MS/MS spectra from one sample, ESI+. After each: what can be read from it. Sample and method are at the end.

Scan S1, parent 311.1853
57.0708:16[C4H9+] 136.9884:7 209.1166:100[C12H17O3+ (C5H10O2 lost)] 218.2070:7 237.1112:98[C13H17O4+ (C4H10O lost)] 255.1224:13[C13H19O5+ (C4H8 lost)] 268.1287:8
ID: Ion C17H27O5+, likely [M+H]+ of C17H26O5; structure open. Estimated probability 0.81. RT 58.2 min.

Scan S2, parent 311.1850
57.0708:16[C4H9+] 78.9098:5 83.0496:18[C5H7O+] 102.0913:6 209.1165:100[C12H17O3+ (C5H10O2 lost)] 209.1896:8[C14H25O+ (C3H2O4 lost)] 210.1847:17 237.1115:73[C13H17O4+ (C4H10O lost)] 252.1938:7 255.1239:7[C13H19O5+ (C4H8 lost)]
ID: Ion C17H27O5+, likely [M+H]+ of C17H26O5; structure open. This scan alone may not settle the call. Estimated probability 0.78. RT 58.0 min.

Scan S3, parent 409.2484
170.7928:6 206.1907:9[C14H24N+] 377.2231:15[C24H29N2O2+ (CH4O lost)] 381.2549:13[C24H33N2O2+ (CO lost)] 391.2374:22[C25H31N2O2+ (H2O lost)] 409.2473:100[precursor]
ID: Tentative composition C25H33N2O3+. Estimated probability 0.54. RT 58.0 min.

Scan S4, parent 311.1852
57.0709:14[C4H9+] 61.0753:5 71.9983:7 84.9780:6 147.8594:6 181.0494:11[C9H9O4+ (C8H18O lost)] 209.1169:100[C12H17O3+ (C5H10O2 lost)] 237.1113:85[C13H17O4+ (C4H10O lost)] 252.1945:7 255.1210:7[C13H19O5+ (C4H8 lost)]
ID: Ion C17H27O5+, likely [M+H]+ of C17H26O5; structure open. Estimated probability 0.81. RT 58.2 min.

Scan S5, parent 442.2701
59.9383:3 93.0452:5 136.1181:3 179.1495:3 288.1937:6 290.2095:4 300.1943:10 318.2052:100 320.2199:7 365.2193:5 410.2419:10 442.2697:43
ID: Precursor loses CH4O to 410.2419. Formula candidates: C25H36N3O4+ (score 0.26, explains 84%). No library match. RT 58.1 min.

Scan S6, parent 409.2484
206.1894:10[C14H24N+] 313.7184:6 332.8163:6 335.1764:7[C21H23N2O2+ (C4H10O lost)] 377.2222:15[C24H29N2O2+ (CH4O lost)] 381.2531:16[C24H33N2O2+ (CO lost)] 389.6909:8 391.2377:22[C25H31N2O2+ (H2O lost)] 409.2468:100[precursor]
ID: Tentative composition C25H33N2O3+. Estimated probability 0.54. RT 58.1 min.

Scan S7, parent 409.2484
93.8632:4 111.0694:4 165.0381:5 178.8796:4 206.1898:6[C14H24N+] 249.8107:5 377.2207:16[C24H29N2O2+ (CH4O lost)] 381.2526:15[C24H33N2O2+ (CO lost)] 391.2361:15[C25H31N2O2+ (H2O lost)] 409.2484:100[precursor]
ID: Tentative composition C25H33N2O3+. Estimated probability 0.65. RT 58.0 min.

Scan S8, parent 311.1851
57.0708:11[C4H9+] 83.0497:12[C5H7O+] 116.9966:6 198.9725:7 209.1167:100[C12H17O3+ (C5H10O2 lost)] 210.1840:13 237.1118:71[C13H17O4+ (C4H10O lost)]
ID: Ion C17H27O5+, likely [M+H]+ of C17H26O5; structure open. Estimated probability 0.79. RT 58.1 min.

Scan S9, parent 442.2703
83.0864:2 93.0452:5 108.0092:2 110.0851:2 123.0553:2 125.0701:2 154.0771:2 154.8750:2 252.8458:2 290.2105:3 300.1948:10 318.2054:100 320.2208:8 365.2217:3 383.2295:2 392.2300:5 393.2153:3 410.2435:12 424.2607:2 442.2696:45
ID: Precursor loses CH4O to 410.2435. Formula candidates: C25H36N3O4+ (score 0.67, explains 90%). Top candidate: [M+H]+ of C25H35N3O4. Under C25H36N3O4+: fragment formulas: 410.2435 C24H32N3O3+, 392.2300 C24H30N3O2+, 320.2208 C19H30NO3+, 318.2054 C19H28NO3+, 300.1948 C19H26NO2+, 93.0452 C5H5N2+. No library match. RT 58.2 min.

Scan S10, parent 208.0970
51.0487:2 70.1011:2 71.0317:2 72.9823:2 84.9603:3 106.9742:2 120.0808:100[C8H10N+ (C3H4O3 lost)] 136.0749:3 162.0909:13[C10H12NO+ (CH2O2 lost)] 166.0860:29[C9H12NO2+ (C2H2O lost)] 179.0381:2
ID: Tentatively N-acetylphenylalanine, CC(=O)NC(Cc1ccccc1)C(=O)O (C11H13NO3, [M+H]+). Likely class: Carboxylic acids and derivatives. Estimated probability 0.61. RT 58.0 min.
Ranked candidates for C11H13NO3 [M+H]+: N-acetylphenylalanine, CC(=O)NC(Cc1ccccc1)C(=O)O 61%; other 39%

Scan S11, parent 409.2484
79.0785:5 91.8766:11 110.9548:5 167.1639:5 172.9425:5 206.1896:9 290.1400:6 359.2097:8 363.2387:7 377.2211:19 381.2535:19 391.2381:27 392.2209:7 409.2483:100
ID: Precursor loses NH3 to 392.2209, H2O to 391.2381, CO to 381.2535, CH4O to 377.2211. Formula candidates: C25H33N2O3+ (score 0.89, explains 63%). Top candidate: [M+H]+ of C25H32N2O3. Under C25H33N2O3+: fragment formulas: 392.2209 C25H30NO3+, 391.2381 C25H31N2O2+, 381.2535 C24H33N2O2+, 377.2211 C24H29N2O2+, 359.2097 C24H27N2O+, 206.1896 C14H24N+. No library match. RT 58.0 min.

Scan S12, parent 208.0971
84.9606:3 91.8826:2 120.0808:100[C8H10N+ (C3H4O3 lost)] 125.8525:2 136.0763:5[C8H10NO+ (C3H4O2 lost)] 162.0914:14[C10H12NO+ (CH2O2 lost)] 166.0859:25[C9H12NO2+ (C2H2O lost)] 190.1229:3
ID: Tentatively N-acetylphenylalanine, CC(=O)NC(Cc1ccccc1)C(=O)O (C11H13NO3, [M+H]+). Estimated probability 0.61. RT 57.9 min.
Ranked candidates for C11H13NO3 [M+H]+: N-acetylphenylalanine, CC(=O)NC(Cc1ccccc1)C(=O)O 61%; other 39%

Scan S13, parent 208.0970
84.9601:6 91.8832:3 120.0807:100[C8H10N+ (C3H4O3 lost)] 135.0674:2 136.0755:3 143.9965:2 162.0906:12[C10H12NO+ (CH2O2 lost)] 166.0858:31[C9H12NO2+ (C2H2O lost)] 182.9872:2 190.1208:2 203.8753:2
ID: Tentatively N-acetylphenylalanine, CC(=O)NC(Cc1ccccc1)C(=O)O (C11H13NO3, [M+H]+). Estimated probability 0.61. RT 58.0 min.
Ranked candidates for C11H13NO3 [M+H]+: N-acetylphenylalanine, CC(=O)NC(Cc1ccccc1)C(=O)O 61%; other 39%

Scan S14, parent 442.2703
55.0251:2 93.0454:4 154.0488:3 265.2132:3 276.8145:3 300.1942:8[C19H26NO2+ (C6H10N2O2 lost)] 313.2265:4 318.2053:100[C19H28NO3+ (C6H8N2O lost)] 318.2426:5[C20H32NO2+ (C5H4N2O2 lost)] 320.2212:6[C19H30NO3+ (C6H6N2O lost)] 365.2206:3 393.2168:3 410.2426:13[C24H32N3O3+ (CH4O lost)] 442.2689:42[precursor]
ID: Tentative composition C25H36N3O4+. The call may need more than this one scan. Estimated probability 0.61. RT 58.1 min.

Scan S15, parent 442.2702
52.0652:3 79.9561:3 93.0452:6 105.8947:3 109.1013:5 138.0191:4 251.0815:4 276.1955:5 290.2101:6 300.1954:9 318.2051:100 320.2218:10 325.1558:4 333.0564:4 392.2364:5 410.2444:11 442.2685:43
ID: Precursor loses CH4O to 410.2444. Small ions: 109.1013 C8H13+. Formula candidates: C23H41NO5P+ (score 0.38, explains 79%); C25H36N3O4+ (score 0.19, explains 74%). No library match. RT 58.1 min.

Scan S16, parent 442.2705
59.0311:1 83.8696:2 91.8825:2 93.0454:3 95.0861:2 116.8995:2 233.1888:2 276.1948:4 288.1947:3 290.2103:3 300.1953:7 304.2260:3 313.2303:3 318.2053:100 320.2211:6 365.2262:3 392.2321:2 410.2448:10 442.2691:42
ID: Precursor loses CH4O to 410.2448. Formula candidates: C23H41NO5P+ (score 0.37, explains 88%); C25H36N3O4+ (score 0.18, explains 79%). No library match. RT 58.2 min.

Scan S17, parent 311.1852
54.8941:5 57.0711:7[C4H9+] 83.0501:18[C5H7O+] 111.0447:7[C6H7O2+] 146.9749:6 153.0555:8[C8H9O3+ (C9H18O2 lost)] 161.1708:7 209.1168:100[C12H17O3+ (C5H10O2 lost)] 209.1897:12[C14H25O+ (C3H2O4 lost)] 210.1849:8 237.1119:72[C13H17O4+ (C4H10O lost)] 252.1947:16
ID: Ion C17H27O5+, likely [M+H]+ of C17H26O5; structure open. This scan alone may not settle the call. Estimated probability 0.78. RT 57.9 min.

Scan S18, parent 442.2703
93.0450:3 276.1929:3 290.2123:4 300.1954:8[C19H26NO2+ (C6H10N2O2 lost)] 318.2055:100[C19H28NO3+ (C6H8N2O lost)] 320.2191:8[C19H30NO3+ (C6H6N2O lost)] 383.2284:4 392.2306:3 393.2124:3 410.2428:10[C24H32N3O3+ (CH4O lost)] 442.2698:41[precursor]
ID: Tentative composition C25H36N3O4+. The call may need more than this one scan. Estimated probability 0.58. RT 58.1 min.

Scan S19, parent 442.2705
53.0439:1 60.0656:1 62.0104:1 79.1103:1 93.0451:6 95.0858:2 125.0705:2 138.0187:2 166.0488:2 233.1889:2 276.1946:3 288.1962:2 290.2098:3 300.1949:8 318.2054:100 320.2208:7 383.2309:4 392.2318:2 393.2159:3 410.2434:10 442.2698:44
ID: Precursor loses CH4O to 410.2434. Formula candidates: C23H41NO5P+ (score 0.39, explains 86%); C25H36N3O4+ (score 0.18, explains 92%). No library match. RT 58.2 min.

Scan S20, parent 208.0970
66.0205:2 84.9601:3 120.0808:100[C8H10N+ (C3H4O3 lost)] 136.0754:3 148.0747:2 162.0907:12[C10H12NO+ (CH2O2 lost)] 166.0860:33[C9H12NO2+ (C2H2O lost)] 172.9074:2 190.1218:3
ID: Tentatively N-acetylphenylalanine, CC(=O)NC(Cc1ccccc1)C(=O)O (C11H13NO3, [M+H]+). Likely class: Carboxylic acids and derivatives. Estimated probability 0.61. RT 57.9 min.
Ranked candidates for C11H13NO3 [M+H]+: N-acetylphenylalanine, CC(=O)NC(Cc1ccccc1)C(=O)O 61%; other 39%

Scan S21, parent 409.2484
126.0927:3 133.9931:4 223.9352:4 242.9014:4 313.0156:4 313.2416:4 359.2109:8[C24H27N2O+ (CH6O2 lost)] 377.2197:18[C24H29N2O2+ (CH4O lost)] 381.2540:16[C24H33N2O2+ (CO lost)] 391.2371:25[C25H31N2O2+ (H2O lost)] 409.2477:100[precursor]
ID: Tentative composition C25H33N2O3+. Estimated probability 0.68. RT 57.9 min.

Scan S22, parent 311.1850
57.0708:12[C4H9+] 80.0551:6 121.0648:5[C8H9O+ (C9H18O4 lost)] 144.9188:5 151.0747:5[C9H11O2+ (C8H16O3 lost)] 209.1166:100[C12H17O3+ (C5H10O2 lost)] 209.1891:11[C14H25O+ (C3H2O4 lost)] 237.1115:75[C13H17O4+ (C4H10O lost)] 252.1947:9 255.1209:9[C13H19O5+ (C4H8 lost)] 297.3471:6
ID: Ion C17H27O5+, likely [M+H]+ of C17H26O5; structure open. Estimated probability 0.80. RT 57.9 min.

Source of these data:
Sample origin: Streptomyces coelicolor
MS platform: Diones UltiMate 3000
Preparation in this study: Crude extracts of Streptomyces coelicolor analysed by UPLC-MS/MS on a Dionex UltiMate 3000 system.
Data set: Streptomyces data August 2019
Keywords: Streptomyces
